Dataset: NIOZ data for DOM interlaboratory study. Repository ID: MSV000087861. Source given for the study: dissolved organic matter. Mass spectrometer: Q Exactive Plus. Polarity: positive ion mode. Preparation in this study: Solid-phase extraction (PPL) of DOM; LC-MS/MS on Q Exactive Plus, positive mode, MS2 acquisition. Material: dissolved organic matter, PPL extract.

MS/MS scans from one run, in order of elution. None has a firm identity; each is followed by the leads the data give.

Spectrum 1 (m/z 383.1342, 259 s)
m/z 383.1338, 100 "C18H23O9+ (precursor)" / 365.1278, 40 / 351.1151, 30 / 337.1314, 21 / 319.1217, 24 / 305.1027, 21 "C16H17O6+ loss of C2H6O3" / 287.0930, 23 "C16H15O5+ loss of C2H8O4" / 259.0950, 20 / 245.0813, 17 "C14H13O4+" / 231.1020, 19 "C14H15O3+" / 217.0854, 22 / 203.1064, 19 "C13H15O2+" / 201.0923, 21 "C13H13O2+" / 173.0957, 22 "C12H13O+".
Likely formula C18H22O9 ([M+H]+, ion C18H23O9+). Estimated probability 0.87.

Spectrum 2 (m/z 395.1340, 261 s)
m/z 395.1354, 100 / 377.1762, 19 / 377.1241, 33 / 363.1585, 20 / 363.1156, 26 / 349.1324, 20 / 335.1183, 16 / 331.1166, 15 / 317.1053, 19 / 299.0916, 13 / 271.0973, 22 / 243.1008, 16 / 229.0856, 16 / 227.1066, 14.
Composition C19H23O9+; not identified further. A better scan would help confirm this.

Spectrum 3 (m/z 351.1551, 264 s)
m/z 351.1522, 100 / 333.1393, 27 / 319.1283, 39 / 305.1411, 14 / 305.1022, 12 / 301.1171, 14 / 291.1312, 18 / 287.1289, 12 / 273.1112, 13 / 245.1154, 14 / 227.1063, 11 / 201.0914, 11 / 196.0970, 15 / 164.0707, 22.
Formula: undetermined. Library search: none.
